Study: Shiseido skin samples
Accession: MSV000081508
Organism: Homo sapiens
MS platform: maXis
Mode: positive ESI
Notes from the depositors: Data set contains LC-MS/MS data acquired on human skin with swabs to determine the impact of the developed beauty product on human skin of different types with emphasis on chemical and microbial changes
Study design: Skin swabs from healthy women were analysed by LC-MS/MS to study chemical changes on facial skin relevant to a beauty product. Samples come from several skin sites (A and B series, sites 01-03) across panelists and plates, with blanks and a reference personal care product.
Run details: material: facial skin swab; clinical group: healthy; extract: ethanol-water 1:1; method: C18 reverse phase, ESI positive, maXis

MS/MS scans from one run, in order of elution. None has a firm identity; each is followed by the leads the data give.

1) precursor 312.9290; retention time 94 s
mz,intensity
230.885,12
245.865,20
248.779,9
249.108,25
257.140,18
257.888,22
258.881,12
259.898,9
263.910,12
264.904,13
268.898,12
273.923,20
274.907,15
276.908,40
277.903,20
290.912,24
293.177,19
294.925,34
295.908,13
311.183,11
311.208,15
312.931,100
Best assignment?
Likely inorganic or metal-containing ion. A better scan would help confirm this. (p = 0.68)

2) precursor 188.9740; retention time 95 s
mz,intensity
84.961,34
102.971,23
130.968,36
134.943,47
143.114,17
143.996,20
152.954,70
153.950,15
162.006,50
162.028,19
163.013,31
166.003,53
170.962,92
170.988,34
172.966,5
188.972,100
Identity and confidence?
Likely inorganic or metal-containing ion. A better scan would help confirm this. (p = 0.75)

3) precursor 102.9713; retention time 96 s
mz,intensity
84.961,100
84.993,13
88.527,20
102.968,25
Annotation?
Likely inorganic or metal-containing ion. (p = 0.80)

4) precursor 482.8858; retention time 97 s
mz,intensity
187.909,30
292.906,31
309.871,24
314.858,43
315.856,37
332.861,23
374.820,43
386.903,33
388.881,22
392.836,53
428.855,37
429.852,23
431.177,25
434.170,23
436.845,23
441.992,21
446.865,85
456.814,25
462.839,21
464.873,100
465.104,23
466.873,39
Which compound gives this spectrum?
Mass differences fit H2O to 464.873, 2 H2O to 446.865, C2H6O to 436.845, 3 H2O to 428.855.

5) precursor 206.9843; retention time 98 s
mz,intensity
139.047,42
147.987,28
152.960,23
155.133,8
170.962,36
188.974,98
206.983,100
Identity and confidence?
Ion formula probably C2H9O7P2+. A better scan would help confirm this.

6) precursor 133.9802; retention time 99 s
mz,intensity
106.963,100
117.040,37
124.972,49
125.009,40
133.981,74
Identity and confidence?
Likely inorganic or metal-containing ion. A better scan would help confirm this. (p = 0.75)

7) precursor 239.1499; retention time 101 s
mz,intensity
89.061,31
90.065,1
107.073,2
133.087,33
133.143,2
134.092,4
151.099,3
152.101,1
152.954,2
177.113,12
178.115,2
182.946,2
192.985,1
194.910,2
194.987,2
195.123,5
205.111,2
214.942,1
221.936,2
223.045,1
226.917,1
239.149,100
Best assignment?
[M+H]+ of C10H22O6, probably pentaethylene glycol, OCCOCCOCCOCCOCCO. Likely class: Organooxygen compounds. A better scan would help confirm this. (p = 0.83).
Chance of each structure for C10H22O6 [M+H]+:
pentaethylene glycol, OCCOCCOCCOCCOCCO 83%
other 17%
Assigned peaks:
m/z 89.061 C4H9O2+ (loss of C6H14O4)
m/z 133.087 C6H13O3+ (loss of C4H10O3)
m/z 177.113 C8H17O4+ (loss of C2H6O2)
m/z 195.123 C8H19O5+ (loss of C2H4O)
m/z 239.149 precursor

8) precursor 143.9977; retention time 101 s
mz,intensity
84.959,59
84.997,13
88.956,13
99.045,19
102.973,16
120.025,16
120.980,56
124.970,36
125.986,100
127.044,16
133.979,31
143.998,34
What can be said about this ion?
Likely inorganic or metal-containing ion. (p = 0.80)
